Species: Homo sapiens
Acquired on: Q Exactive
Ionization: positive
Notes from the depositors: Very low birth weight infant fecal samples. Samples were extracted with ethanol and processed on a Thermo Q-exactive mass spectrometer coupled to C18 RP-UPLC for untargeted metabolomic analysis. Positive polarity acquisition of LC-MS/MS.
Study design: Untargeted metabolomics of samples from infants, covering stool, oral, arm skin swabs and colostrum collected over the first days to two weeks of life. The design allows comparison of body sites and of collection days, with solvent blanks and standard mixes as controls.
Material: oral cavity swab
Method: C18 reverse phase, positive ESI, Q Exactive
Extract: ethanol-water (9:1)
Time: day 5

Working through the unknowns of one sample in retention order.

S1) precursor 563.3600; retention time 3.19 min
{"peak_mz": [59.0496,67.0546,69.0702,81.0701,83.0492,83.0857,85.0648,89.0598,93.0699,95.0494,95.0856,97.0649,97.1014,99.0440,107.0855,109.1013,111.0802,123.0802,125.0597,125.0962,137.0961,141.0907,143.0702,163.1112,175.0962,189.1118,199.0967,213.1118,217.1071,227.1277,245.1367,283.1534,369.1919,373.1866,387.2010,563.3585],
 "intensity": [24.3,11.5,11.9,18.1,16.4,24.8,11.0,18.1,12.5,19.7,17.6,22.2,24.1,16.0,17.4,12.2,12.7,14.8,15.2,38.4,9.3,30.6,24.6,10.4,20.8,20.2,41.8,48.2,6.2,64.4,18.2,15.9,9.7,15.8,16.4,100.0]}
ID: Fragments with one fitting formula: 109.1013 C8H13+, 107.0855 C8H11+, 97.1014 C7H13+, 95.0856 C7H11+, 93.0699 C7H9+, 89.0598 C4H9O2+, 83.0857 C6H11+, 81.0701 C6H9+, 69.0702 C5H9+, 67.0546 C5H7+, 59.0496 C3H7O+. Often a marker: 89.0598 (polyethylene glycol unit); isomers are possible. Candidate ion formulas, none certain: C32H51O8+ (score 0.22, explains 100%).

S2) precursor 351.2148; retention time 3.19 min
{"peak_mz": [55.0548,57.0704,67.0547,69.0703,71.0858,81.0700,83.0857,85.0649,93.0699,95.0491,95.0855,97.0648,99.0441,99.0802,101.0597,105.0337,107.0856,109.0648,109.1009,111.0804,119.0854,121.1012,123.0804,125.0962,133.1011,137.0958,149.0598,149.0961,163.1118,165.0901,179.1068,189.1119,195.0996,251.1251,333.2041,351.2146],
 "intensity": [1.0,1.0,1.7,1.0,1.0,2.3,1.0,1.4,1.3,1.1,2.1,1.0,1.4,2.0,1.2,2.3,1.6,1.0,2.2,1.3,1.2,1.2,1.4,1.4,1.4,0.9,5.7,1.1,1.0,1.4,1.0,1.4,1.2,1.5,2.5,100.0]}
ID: Likely formula C20H30O5 ([M+H]+, ion C20H31O5+). This scan alone may not settle the call. Confidence 0.76.
Peak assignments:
  55.0548 C4H7+
  57.0704 C4H9+
  67.0547 C5H7+
  69.0703 C5H9+
  71.0858 C5H11+
  81.0700 C6H9+
  83.0857 C6H11+
  85.0649 C5H9O+
  93.0699 C7H9+
  95.0491 C6H7O+
  95.0855 C7H11+
  97.0648 C6H9O+
  99.0441 C5H7O2+
  99.0802 C6H11O+
  101.0597 C5H9O2+
  105.0337 C7H5O+
  107.0856 C8H11+
  109.0648 C7H9O+
  109.1009 C8H13+
  111.0804 C7H11O+
  119.0854 C9H11+
  121.1012 C9H13+
  123.0804 C8H11O+
  125.0962 C8H13O+
  133.1011 C10H13+
  137.0958 C9H13O+
  149.0598 C9H9O2+
  149.0961 C10H13O+
  163.1118 C11H15O+
  165.0901 C10H13O2+
  179.1068 C11H15O2+
  189.1119 C9H17O4+
  333.2041 C20H29O4+ loss of H2O
  351.2146 C20H31O5+ precursor

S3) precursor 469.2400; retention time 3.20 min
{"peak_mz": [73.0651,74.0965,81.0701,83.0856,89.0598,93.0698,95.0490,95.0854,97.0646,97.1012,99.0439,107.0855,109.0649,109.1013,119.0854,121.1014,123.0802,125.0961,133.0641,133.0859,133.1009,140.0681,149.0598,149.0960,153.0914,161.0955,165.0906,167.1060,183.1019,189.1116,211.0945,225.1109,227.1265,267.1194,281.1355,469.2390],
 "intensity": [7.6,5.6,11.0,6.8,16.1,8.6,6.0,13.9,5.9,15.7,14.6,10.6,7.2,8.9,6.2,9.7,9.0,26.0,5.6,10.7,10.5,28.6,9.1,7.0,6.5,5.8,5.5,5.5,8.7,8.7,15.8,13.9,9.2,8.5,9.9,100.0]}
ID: Likely formula C22H38O9 ([M+Na]+, ion C22H38NaO9+). This scan alone may not settle the call. Confidence 0.83.
Peak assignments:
  73.0651 C4H9O+
  81.0701 C6H9+
  83.0856 C6H11+
  89.0598 C4H9O2+
  93.0698 C7H9+
  95.0490 C6H7O+
  95.0854 C7H11+
  97.0646 C6H9O+
  97.1012 C7H13+
  99.0439 C5H7O2+
  107.0855 C8H11+
  109.0649 C7H9O+
  109.1013 C8H13+
  119.0854 C9H11+
  121.1014 C9H13+
  123.0802 C8H11O+
  125.0961 C8H13O+
  133.0641 C9H9O+
  133.0859 C6H13O3+
  133.1009 C10H13+
  149.0598 C9H9O2+
  149.0960 C10H13O+
  153.0914 C9H13O2+
  161.0955 C11H13O+
  165.0906 C10H13O2+
  167.1060 C10H15O2+
  183.1019 C10H15O3+
  189.1116 C9H17O4+
  211.0945 C9H16NaO4+
  267.1194 C12H20NaO5+
  281.1355 C13H22NaO5+
  469.2390 C22H38NaO9+ precursor

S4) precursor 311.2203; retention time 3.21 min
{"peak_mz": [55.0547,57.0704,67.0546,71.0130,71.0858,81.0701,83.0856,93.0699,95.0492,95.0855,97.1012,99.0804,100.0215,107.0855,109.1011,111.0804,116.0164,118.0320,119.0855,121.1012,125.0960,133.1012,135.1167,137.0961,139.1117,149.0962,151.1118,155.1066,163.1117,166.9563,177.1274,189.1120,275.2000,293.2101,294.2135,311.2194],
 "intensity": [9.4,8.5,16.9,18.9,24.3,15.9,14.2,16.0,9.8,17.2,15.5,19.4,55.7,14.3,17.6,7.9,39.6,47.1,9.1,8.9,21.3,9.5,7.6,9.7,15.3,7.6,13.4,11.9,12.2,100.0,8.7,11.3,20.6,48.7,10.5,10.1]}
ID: Ion formula C18H31O4+; adduct and structure open. This scan alone may not settle the call. Confidence 0.98.
Peak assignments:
  55.0547 C4H7+
  57.0704 C4H9+
  67.0546 C5H7+
  71.0130 C3H3O2+
  71.0858 C5H11+
  81.0701 C6H9+
  83.0856 C6H11+
  93.0699 C7H9+
  95.0492 C6H7O+
  95.0855 C7H11+
  97.1012 C7H13+
  99.0804 C6H11O+
  107.0855 C8H11+
  109.1011 C8H13+
  111.0804 C7H11O+
  119.0855 C9H11+
  121.1012 C9H13+
  125.0960 C8H13O+
  133.1012 C10H13+
  135.1167 C10H15+
  137.0961 C9H13O+
  139.1117 C9H15O+
  149.0962 C10H13O+
  151.1118 C10H15O+
  155.1066 C9H15O2+
  163.1117 C11H15O+
  177.1274 C12H17O+
  189.1120 C9H17O4+
  275.2000 C18H27O2+ loss of 2 H2O
  293.2101 C18H29O3+ loss of H2O
  311.2194 C18H31O4+ precursor

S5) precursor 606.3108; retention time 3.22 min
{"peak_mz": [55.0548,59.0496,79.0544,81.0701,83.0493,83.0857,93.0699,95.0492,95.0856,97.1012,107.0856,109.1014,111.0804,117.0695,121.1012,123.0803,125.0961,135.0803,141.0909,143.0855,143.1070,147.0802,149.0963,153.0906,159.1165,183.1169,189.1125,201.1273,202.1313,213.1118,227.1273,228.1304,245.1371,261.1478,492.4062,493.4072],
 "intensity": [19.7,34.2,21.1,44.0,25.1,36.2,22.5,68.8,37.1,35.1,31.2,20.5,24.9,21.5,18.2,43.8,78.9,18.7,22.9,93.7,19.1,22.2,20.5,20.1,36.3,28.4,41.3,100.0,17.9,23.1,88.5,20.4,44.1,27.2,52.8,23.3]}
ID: Fragments with one fitting formula: 159.1165 C12H15+, 143.1070 C8H15O2+, 143.0855 C11H11+, 121.1012 C9H13+, 117.0695 C9H9+, 109.1014 C8H13+, 107.0856 C8H11+, 97.1012 C7H13+, 95.0856 C7H11+, 93.0699 C7H9+, 83.0857 C6H11+, 81.0701 C6H9+, 79.0544 C6H7+, 59.0496 C3H7O+, 55.0548 C4H7+. Candidate ion formulas, none certain: C28H48NO13+ (score 0.32, explains 95%).

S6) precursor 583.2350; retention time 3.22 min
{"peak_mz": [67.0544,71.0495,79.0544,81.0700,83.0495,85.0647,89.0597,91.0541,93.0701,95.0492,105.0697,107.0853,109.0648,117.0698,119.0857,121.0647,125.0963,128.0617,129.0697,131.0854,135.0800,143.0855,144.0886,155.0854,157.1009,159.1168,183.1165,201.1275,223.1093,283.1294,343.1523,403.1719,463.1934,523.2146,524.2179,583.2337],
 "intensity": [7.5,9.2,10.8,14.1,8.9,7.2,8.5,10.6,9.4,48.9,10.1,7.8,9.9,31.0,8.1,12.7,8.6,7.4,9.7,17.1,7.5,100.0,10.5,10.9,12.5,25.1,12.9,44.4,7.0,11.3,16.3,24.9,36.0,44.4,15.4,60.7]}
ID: Ion formula probably C26H40NaO13+. Confidence 0.74.
Peak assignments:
  67.0544 C5H7+
  71.0495 C4H7O+
  79.0544 C6H7+
  81.0700 C6H9+
  83.0495 C5H7O+
  85.0647 C5H9O+
  89.0597 C4H9O2+
  91.0541 C7H7+
  93.0701 C7H9+
  95.0492 C6H7O+
  105.0697 C8H9+
  107.0853 C8H11+
  109.0648 C7H9O+
  117.0698 C9H9+
  119.0857 C9H11+
  121.0647 C8H9O+
  125.0963 C8H13O+
  129.0697 C10H9+
  131.0854 C10H11+
  135.0800 C9H11O+
  143.0855 C11H11+
  155.0854 C12H11+
  157.1009 C12H13+
  159.1168 C12H15+
  183.1165 C14H15+
  201.1275 C14H17O+
  223.1093 C14H16NaO+
  283.1294 C16H20NaO3+
  343.1523 C18H24NaO5+
  403.1719 C20H28NaO7+
  523.2146 C24H36NaO11+ loss of C2H4O2
  583.2337 C26H40NaO13+ precursor

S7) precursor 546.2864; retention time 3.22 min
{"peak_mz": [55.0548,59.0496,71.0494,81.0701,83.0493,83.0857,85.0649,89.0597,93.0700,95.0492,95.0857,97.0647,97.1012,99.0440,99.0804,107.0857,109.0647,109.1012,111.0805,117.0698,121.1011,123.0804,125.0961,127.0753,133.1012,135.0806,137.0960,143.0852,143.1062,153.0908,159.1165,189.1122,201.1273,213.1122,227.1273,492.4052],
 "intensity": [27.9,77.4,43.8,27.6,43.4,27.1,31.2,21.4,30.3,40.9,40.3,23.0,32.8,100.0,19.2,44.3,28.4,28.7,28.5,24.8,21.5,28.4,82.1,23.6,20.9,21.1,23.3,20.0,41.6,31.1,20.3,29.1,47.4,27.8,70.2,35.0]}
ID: Fragments with one fitting formula: 159.1165 C12H15+, 143.0852 C11H11+, 133.1012 C10H13+, 121.1011 C9H13+, 117.0698 C9H9+, 109.1012 C8H13+, 107.0857 C8H11+, 97.1012 C7H13+, 95.0857 C7H11+, 93.0700 C7H9+, 89.0597 C4H9O2+, 83.0857 C6H11+, 81.0701 C6H9+, 59.0496 C3H7O+, 55.0548 C4H7+. Often a marker: 89.0597 (polyethylene glycol unit); isomers are possible.

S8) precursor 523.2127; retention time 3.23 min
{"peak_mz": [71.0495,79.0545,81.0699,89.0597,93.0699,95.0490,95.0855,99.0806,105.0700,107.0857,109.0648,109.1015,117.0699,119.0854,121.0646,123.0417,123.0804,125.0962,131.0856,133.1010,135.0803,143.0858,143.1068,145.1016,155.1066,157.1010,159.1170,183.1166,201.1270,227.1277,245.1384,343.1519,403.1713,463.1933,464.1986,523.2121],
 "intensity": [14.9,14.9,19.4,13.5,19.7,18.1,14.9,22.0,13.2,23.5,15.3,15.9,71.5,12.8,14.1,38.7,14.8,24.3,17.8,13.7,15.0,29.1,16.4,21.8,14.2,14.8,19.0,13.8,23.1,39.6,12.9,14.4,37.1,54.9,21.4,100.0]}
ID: Likely formula C24H36O11 ([M+Na]+, ion C24H36NaO11+). Another ion of the same compound would help confirm this. Confidence 0.80.
Peak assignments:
  71.0495 C4H7O+
  79.0545 C6H7+
  81.0699 C6H9+
  89.0597 C4H9O2+
  93.0699 C7H9+
  95.0490 C6H7O+
  95.0855 C7H11+
  99.0806 C6H11O+
  105.0700 C8H9+
  107.0857 C8H11+
  109.0648 C7H9O+
  109.1015 C8H13+
  117.0699 C9H9+
  119.0854 C9H11+
  121.0646 C8H9O+
  123.0417 C5H8NaO2+
  123.0804 C8H11O+
  125.0962 C8H13O+
  131.0856 C10H11+
  133.1010 C10H13+
  135.0803 C9H11O+
  143.0858 C11H11+
  143.1068 C8H15O2+
  145.1016 C11H13+
  155.1066 C9H15O2+
  157.1010 C12H13+
  159.1170 C12H15+
  183.1166 C14H15+
  201.1270 C14H17O+
  227.1277 C12H19O4+
  245.1384 C12H21O5+
  343.1519 C18H24NaO5+
  403.1713 C20H28NaO7+
  463.1933 C22H32NaO9+ loss of C2H4O2
  523.2121 C24H36NaO11+ precursor

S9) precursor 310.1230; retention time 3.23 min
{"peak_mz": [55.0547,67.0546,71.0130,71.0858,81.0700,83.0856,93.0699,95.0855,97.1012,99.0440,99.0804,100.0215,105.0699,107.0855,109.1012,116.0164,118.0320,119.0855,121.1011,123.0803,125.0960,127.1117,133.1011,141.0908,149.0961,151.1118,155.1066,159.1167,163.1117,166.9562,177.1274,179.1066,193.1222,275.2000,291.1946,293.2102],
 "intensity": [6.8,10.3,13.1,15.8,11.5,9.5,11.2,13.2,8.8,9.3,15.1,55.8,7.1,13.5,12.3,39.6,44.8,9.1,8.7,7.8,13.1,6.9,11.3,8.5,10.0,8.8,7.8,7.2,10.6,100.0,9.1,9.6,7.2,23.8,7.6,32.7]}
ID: Likely formula C12H24NO4PS ([M+H]+, ion C12H25NO4PS+). This scan alone may not settle the call. Confidence 0.76.
Peak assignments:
  55.0547 C4H7+
  67.0546 C5H7+
  71.0858 C5H11+
  81.0700 C6H9+
  83.0856 C6H11+
  93.0699 C7H9+
  95.0855 C7H11+
  97.1012 C7H13+
  99.0804 C6H11O+
  100.0215 C4H6NS+
  105.0699 C8H9+
  107.0855 C8H11+
  109.1012 C8H13+
  116.0164 C4H6NOS+
  118.0320 C4H8NOS+
  119.0855 C9H11+
  121.1011 C9H13+
  123.0803 C8H11O+
  125.0960 C8H13O+
  127.1117 C8H15O+
  133.1011 C10H13+
  149.0961 C10H13O+
  151.1118 C10H15O+
  159.1167 C12H15+
  163.1117 C11H15O+
  166.9562 C3H4O4PS+

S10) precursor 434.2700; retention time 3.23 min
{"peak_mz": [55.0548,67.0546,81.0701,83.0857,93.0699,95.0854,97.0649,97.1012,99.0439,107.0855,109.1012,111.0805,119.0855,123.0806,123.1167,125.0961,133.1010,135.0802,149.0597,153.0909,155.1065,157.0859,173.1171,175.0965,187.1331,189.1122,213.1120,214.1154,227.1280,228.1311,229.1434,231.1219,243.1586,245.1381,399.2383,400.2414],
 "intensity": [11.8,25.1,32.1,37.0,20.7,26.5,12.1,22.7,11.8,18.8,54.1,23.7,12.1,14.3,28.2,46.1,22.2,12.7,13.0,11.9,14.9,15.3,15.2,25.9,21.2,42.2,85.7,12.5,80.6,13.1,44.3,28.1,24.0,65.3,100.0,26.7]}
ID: Fragments with one fitting formula: 133.1010 C10H13+, 123.1167 C9H15+, 119.0855 C9H11+, 109.1012 C8H13+, 107.0855 C8H11+, 97.1012 C7H13+, 95.0854 C7H11+, 93.0699 C7H9+, 83.0857 C6H11+, 81.0701 C6H9+, 67.0546 C5H7+, 55.0548 C4H7+.

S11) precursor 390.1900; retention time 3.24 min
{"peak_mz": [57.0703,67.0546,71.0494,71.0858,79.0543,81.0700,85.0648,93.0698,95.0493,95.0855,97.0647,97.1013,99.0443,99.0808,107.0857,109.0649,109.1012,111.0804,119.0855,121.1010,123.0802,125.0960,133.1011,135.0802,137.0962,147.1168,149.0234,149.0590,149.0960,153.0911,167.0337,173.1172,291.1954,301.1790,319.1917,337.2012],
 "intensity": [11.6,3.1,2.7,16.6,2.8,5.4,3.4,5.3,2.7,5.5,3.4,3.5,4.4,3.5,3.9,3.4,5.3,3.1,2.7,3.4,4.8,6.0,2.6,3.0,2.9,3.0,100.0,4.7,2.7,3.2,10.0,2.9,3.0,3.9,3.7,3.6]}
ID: Ion formula probably C21H28NO6+. This spectrum alone may not be enough to confirm it. Confidence 0.50.
Peak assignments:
  57.0703 C4H9+
  71.0858 C5H11+
  81.0700 C6H9+
  93.0698 C7H9+
  95.0855 C7H11+
  99.0443 C5H7O2+
  109.1012 C8H13+
  123.0802 C8H11O+
  125.0960 C8H13O+
  149.0234 C8H5O3+
  149.0590 C9H9O2+
  167.0337 C8H7O4+

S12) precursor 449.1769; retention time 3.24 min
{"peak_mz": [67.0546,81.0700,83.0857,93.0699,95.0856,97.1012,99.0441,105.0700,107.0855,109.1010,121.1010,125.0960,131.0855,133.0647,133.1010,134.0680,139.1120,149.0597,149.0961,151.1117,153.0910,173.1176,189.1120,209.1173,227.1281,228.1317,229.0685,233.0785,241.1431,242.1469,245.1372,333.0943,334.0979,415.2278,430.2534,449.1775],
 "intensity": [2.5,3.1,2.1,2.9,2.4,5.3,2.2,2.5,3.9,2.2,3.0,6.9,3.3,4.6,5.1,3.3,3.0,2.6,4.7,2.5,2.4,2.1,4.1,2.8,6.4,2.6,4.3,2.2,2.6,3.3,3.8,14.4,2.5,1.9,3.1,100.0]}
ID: Ion formula probably C21H30NaO9+. Confidence 0.63.
Peak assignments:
  67.0546 C5H7+
  81.0700 C6H9+
  83.0857 C6H11+
  93.0699 C7H9+
  95.0856 C7H11+
  97.1012 C7H13+
  99.0441 C5H7O2+
  105.0700 C8H9+
  107.0855 C8H11+
  109.1010 C8H13+
  121.1010 C9H13+
  125.0960 C8H13O+
  131.0855 C10H11+
  133.0647 C9H9O+
  133.1010 C10H13+
  139.1120 C9H15O+
  149.0597 C9H9O2+
  149.0961 C10H13O+
  151.1117 C10H15O+
  153.0910 C9H13O2+
  173.1176 C9H17O3+
  189.1120 C9H17O4+
  209.1173 C12H17O3+
  227.1281 C12H19O4+
  229.0685 C8H14NaO6+
  233.0785 C11H14NaO4+
  241.1431 C13H21O4+
  333.0943 C15H18NaO7+
  449.1775 C21H30NaO9+ precursor

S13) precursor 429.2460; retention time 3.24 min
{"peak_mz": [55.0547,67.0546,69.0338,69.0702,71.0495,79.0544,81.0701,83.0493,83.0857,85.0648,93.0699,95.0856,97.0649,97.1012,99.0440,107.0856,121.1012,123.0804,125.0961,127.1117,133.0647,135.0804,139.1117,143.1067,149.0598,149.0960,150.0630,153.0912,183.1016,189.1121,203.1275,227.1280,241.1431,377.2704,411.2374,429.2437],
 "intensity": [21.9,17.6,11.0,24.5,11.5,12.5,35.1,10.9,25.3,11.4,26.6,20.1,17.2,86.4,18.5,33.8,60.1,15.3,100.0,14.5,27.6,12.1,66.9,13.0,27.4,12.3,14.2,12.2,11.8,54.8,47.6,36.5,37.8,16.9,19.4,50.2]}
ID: Neutral losses: H2O to 411.2374. Fragments with one fitting formula: 121.1012 C9H13+, 107.0856 C8H11+, 97.1012 C7H13+, 95.0856 C7H11+, 93.0699 C7H9+, 83.0857 C6H11+, 81.0701 C6H9+, 79.0544 C6H7+, 71.0495 C4H7O+, 69.0702 C5H9+, 69.0338 C4H5O+, 67.0546 C5H7+, 55.0547 C4H7+. Candidate ion formulas, none certain: C22H37O8+ (score 0.47, explains 100%). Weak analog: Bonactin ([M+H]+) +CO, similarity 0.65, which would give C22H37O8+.

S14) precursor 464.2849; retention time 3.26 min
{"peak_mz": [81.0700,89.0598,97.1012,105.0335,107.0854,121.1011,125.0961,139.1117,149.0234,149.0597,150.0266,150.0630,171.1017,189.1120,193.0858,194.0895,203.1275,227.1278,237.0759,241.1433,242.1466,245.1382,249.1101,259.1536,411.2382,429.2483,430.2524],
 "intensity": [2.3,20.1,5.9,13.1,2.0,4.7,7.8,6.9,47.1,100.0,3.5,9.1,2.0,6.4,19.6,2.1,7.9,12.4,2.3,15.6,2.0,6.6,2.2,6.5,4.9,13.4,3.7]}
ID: Ion formula probably C22H42NO9+.
Peak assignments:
  89.0598 C4H9O2+
  97.1012 C7H13+
  105.0335 C7H5O+
  121.1011 C9H13+
  125.0961 C8H13O+
  139.1117 C9H15O+
  149.0234 C8H5O3+
  149.0597 C9H9O2+
  189.1120 C9H17O4+
  193.0858 C11H13O3+
  203.1275 C10H19O4+
  227.1278 C12H19O4+
  241.1433 C13H21O4+
  245.1382 C12H21O5+
  259.1536 C13H23O5+
  411.2382 C22H35O7+ loss of 2 H2O + NH3
  429.2483 C22H37O8+ loss of H2O + NH3

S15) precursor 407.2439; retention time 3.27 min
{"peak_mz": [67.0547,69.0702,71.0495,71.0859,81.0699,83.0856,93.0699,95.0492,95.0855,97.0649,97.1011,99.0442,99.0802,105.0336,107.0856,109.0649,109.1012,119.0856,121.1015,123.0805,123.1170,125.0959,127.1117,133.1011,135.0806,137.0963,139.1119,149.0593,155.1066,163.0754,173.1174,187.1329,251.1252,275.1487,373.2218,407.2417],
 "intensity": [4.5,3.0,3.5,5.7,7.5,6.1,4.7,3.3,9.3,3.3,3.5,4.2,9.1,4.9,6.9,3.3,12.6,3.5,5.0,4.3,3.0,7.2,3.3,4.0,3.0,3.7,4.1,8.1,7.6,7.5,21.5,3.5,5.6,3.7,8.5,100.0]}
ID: Fragments with one fitting formula: 133.1011 C10H13+, 123.1170 C9H15+, 121.1015 C9H13+, 119.0856 C9H11+, 109.1012 C8H13+, 107.0856 C8H11+, 97.1011 C7H13+, 95.0855 C7H11+, 93.0699 C7H9+, 83.0856 C6H11+, 81.0699 C6H9+, 71.0859 C5H11+, 69.0702 C5H9+, 67.0547 C5H7+. Candidate ion formulas, none certain: C23H35O6+ (score 0.33, explains 90%).

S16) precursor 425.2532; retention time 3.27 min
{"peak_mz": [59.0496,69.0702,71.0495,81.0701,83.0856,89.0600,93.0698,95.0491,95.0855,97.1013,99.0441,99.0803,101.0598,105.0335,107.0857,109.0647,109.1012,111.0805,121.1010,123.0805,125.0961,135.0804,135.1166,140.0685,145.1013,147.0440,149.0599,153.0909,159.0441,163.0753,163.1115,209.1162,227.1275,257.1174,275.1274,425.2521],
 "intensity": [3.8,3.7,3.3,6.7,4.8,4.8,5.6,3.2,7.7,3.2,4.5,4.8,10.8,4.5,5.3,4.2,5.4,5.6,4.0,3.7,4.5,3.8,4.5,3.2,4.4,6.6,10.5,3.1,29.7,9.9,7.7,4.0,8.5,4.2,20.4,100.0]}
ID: Likely formula C23H36O7 ([M+H]+, ion C23H37O7+). This scan alone may not settle the call. Confidence 0.72.
Peak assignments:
  59.0496 C3H7O+
  69.0702 C5H9+
  71.0495 C4H7O+
  81.0701 C6H9+
  83.0856 C6H11+
  89.0600 C4H9O2+
  93.0698 C7H9+
  95.0491 C6H7O+
  95.0855 C7H11+
  97.1013 C7H13+
  99.0441 C5H7O2+
  99.0803 C6H11O+
  101.0598 C5H9O2+
  105.0335 C7H5O+
  107.0857 C8H11+
  109.0647 C7H9O+
  109.1012 C8H13+
  111.0805 C7H11O+
  121.1010 C9H13+
  123.0805 C8H11O+
  125.0961 C8H13O+
  135.0804 C9H11O+
  135.1166 C10H15+
  145.1013 C11H13+
  147.0440 C9H7O2+
  149.0599 C9H9O2+
  153.0909 C9H13O2+
  159.0441 C10H7O2+
  163.0753 C10H11O2+
  163.1115 C11H15O+
  209.1162 C12H17O3+
  227.1275 C12H19O4+
  425.2521 C23H37O7+ precursor
